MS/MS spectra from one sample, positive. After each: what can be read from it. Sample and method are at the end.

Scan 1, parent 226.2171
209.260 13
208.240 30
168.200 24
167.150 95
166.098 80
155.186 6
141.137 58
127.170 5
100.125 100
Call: Ion formula probably C14H28NO+. This scan alone may not settle the call. tR 1340 s.

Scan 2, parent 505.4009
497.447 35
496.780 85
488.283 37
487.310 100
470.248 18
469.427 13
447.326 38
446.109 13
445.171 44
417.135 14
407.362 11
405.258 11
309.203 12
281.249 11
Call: Ion formula probably C30H53N2O4+. This scan alone may not settle the call. tR 1344 s.

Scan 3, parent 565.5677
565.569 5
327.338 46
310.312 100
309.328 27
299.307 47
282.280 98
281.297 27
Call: [M+H]+ of C36H72N2O2; probably N-[2-(hexadecanoylamino)ethyl]octadecanamide, CCCCCCCCCCCCCCCCCC(=O)NCCNC(=O)CCCCCCCCCCCCCCC or a near isomer. Likely class: Fatty Acyls. tR 1357 s.
Chance of each structure for C36H72N2O2 [M+H]+: 73% N-[2-(hexadecanoylamino)ethyl]octadecanamide, CCCCCCCCCCCCCCCCCC(=O)NCCNC(=O)CCCCCCCCCCCCCCC; 27% not listed
Peaks: m/z 281.297 C18H37N2+; m/z 282.280 C18H36NO+; m/z 299.307 C18H39N2O+; m/z 309.328 C20H41N2+; m/z 310.312 C20H40NO+; m/z 327.338 C20H43N2O+; m/z 565.569 C36H73N2O2+ precursor

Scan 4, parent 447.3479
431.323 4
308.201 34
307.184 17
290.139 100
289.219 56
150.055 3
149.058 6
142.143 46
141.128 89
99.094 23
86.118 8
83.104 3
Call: Ion formula probably C28H47O4+. Some main peaks are unassigned, so the spectrum may be mixed. tR 1359 s.

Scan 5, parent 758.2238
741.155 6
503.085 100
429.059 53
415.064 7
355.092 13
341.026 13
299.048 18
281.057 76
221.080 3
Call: Likely siloxane background ion. This scan alone may not settle the call. tR 1361 s.

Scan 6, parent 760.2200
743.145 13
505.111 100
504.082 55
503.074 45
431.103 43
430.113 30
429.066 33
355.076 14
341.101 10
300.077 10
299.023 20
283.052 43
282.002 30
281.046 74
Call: Likely siloxane background ion. This scan alone may not settle the call. tR 1361 s.

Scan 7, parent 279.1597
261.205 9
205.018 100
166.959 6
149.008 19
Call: Ion formula probably C16H23O4+. Some main peaks are unassigned, so the spectrum may be mixed. tR 1362 s.

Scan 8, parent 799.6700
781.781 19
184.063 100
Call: Ion formula C46H92N2O6P+; adduct and structure open. This scan alone may not settle the call. tR 1364 s.

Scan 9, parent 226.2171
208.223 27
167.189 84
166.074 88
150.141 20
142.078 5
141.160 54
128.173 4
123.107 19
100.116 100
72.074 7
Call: Ion formula probably C14H28NO+. This scan alone may not settle the call. tR 1366 s.

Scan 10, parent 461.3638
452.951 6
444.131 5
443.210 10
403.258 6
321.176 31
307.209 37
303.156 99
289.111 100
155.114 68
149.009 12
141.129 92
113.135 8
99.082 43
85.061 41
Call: Ion formula C29H49O4+; adduct and structure open. This scan alone may not settle the call. Some main peaks are unassigned, so the spectrum may be mixed. tR 1370 s.

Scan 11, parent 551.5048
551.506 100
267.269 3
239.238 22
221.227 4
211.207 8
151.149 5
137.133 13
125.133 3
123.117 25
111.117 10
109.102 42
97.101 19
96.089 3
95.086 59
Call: Ion formula C35H67O4+; adduct and structure open. tR 1379 s.
Peaks: m/z 95.086 C7H11+; m/z 97.101 C7H13+; m/z 109.102 C8H13+; m/z 111.117 C8H15+; m/z 123.117 C9H15+; m/z 125.133 C9H17+; m/z 137.133 C10H17+; m/z 151.149 C11H19+; m/z 211.207 C14H27O+; m/z 221.227 C16H29+; m/z 239.238 C16H31O+; m/z 267.269 C18H35O+; m/z 551.506 C35H67O4+ precursor

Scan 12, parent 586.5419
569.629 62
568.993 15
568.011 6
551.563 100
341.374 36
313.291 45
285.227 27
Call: Ion formula probably C35H72NO5+. Some main peaks are unassigned, so the spectrum may be mixed. tR 1382 s.

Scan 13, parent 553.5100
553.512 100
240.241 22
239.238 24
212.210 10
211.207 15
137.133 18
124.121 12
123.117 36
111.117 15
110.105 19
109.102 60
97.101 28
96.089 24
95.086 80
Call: By mass alone: 137.133 C10H17+, 123.117 C9H15+, 111.117 C8H15+, 109.102 C8H13+, 97.101 C7H13+, 95.086 C7H11+. Formula candidates: C37H65N2O+ (score 0.15, explains 66%). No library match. tR 1383 s.

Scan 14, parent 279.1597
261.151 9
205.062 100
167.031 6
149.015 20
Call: Ion formula C16H23O4+; adduct and structure open. This scan alone may not settle the call. Some main peaks are unassigned, so the spectrum may be mixed. tR 1385 s.

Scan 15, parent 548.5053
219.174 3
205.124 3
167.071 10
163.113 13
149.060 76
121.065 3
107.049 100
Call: [M+NH4]+ of C35H62O3; probably Irganox 1076, CCCCCCCCCCCCCCCCCCOC(=O)CCc1cc(C(C)(C)C)c(O)c(C(C)(C)C)c1 or a near isomer. Likely class: Fatty Acyls. tR 1389 s.
Chance of each structure for C35H62O3 [M+NH4]+: 81% Irganox 1076, CCCCCCCCCCCCCCCCCCOC(=O)CCc1cc(C(C)(C)C)c(O)c(C(C)(C)C)c1; 19% not listed
Peaks: m/z 107.049 C7H7O+; m/z 149.060 C9H9O2+; m/z 163.113 C11H15O+; m/z 167.071 C9H11O3+

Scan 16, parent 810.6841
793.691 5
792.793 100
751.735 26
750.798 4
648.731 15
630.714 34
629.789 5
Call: Ion formula probably C48H92NO8+. Some main peaks are unassigned, so the spectrum may be mixed. tR 1396 s.

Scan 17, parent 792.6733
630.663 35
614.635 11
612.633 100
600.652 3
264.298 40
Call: A weak lead: HexCer 42:2;O2, C48H91NO8, [M+H-H2O]+. This scan alone may not settle the call. tR 1397 s.
Peaks: m/z 612.633 C39H82NO3+

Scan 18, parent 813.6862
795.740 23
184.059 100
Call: Ion formula probably C47H94N2O6P+. This scan alone may not settle the call. tR 1398 s.

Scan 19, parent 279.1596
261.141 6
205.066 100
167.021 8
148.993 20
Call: Ion formula C16H23O4+; adduct and structure open. This scan alone may not settle the call. Some main peaks are unassigned, so the spectrum may be mixed. tR 1406 s.

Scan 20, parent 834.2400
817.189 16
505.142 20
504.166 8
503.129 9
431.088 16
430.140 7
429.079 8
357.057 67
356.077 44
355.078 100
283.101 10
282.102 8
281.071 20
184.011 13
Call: Likely siloxane background ion. This scan alone may not settle the call. tR 1410 s.

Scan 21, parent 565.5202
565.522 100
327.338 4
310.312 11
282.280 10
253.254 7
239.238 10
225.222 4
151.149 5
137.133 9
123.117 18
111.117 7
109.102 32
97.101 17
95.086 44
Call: Ion formula probably C36H69O4+. tR 1413 s.
Peaks: m/z 95.086 C7H11+; m/z 97.101 C7H13+; m/z 109.102 C8H13+; m/z 111.117 C8H15+; m/z 123.117 C9H15+; m/z 137.133 C10H17+; m/z 151.149 C11H19+; m/z 225.222 C15H29O+; m/z 239.238 C16H31O+; m/z 253.254 C17H33O+; m/z 565.522 C36H69O4+ precursor

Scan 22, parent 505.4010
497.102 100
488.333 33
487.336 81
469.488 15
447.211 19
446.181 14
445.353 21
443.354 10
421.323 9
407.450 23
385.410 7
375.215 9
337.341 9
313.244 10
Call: Ion formula probably C30H53N2O4+. This scan alone may not settle the call. tR 1414 s.

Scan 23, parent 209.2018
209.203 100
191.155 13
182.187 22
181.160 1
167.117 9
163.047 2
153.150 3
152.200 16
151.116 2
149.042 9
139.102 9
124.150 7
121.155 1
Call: Ion formula C13H25N2+; adduct and structure open. This scan alone may not settle the call. tR 1418 s.

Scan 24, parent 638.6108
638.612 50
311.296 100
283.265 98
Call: Ion formula probably C40H80NO4+. tR 1420 s.
Peaks: m/z 283.265 C18H35O2+; m/z 311.296 C20H39O2+; m/z 638.612 C40H80NO4+ precursor

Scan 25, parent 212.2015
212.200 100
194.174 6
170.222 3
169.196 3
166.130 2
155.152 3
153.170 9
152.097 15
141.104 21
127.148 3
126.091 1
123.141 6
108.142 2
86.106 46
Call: By mass alone: 169.196 C12H25+, 127.148 C9H19+. Formula: undetermined. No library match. tR 1423 s.

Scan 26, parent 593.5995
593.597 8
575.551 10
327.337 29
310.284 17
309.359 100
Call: Ion formula probably C38H77N2O2+. This scan alone may not settle the call. Some main peaks are unassigned, so the spectrum may be mixed. tR 1428 s.

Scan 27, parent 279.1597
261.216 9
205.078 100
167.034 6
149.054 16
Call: Ion formula C16H23O4+; adduct and structure open. This scan alone may not settle the call. Some main peaks are unassigned, so the spectrum may be mixed. tR 1430 s.

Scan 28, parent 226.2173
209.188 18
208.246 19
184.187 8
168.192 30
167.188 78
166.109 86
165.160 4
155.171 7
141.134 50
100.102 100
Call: Ion formula C14H28NO+; adduct and structure open. This scan alone may not settle the call. tR 1438 s.

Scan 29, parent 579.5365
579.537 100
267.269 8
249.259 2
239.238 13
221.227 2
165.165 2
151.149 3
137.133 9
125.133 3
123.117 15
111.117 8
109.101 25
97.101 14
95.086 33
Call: Ion formula probably C37H71O4+. tR 1439 s.
Peaks: m/z 95.086 C7H11+; m/z 97.101 C7H13+; m/z 109.101 C8H13+; m/z 111.117 C8H15+; m/z 123.117 C9H15+; m/z 125.133 C9H17+; m/z 137.133 C10H17+; m/z 151.149 C11H19+; m/z 165.165 C12H21+; m/z 221.227 C16H29+; m/z 239.238 C16H31O+; m/z 249.259 C18H33+; m/z 267.269 C18H35O+; m/z 579.537 C37H71O4+ precursor

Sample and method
Acquired on: LTQ Velos ETD
Sample: run type: pooled QC; method: lipidomics LC-MS/MS positive mode
Data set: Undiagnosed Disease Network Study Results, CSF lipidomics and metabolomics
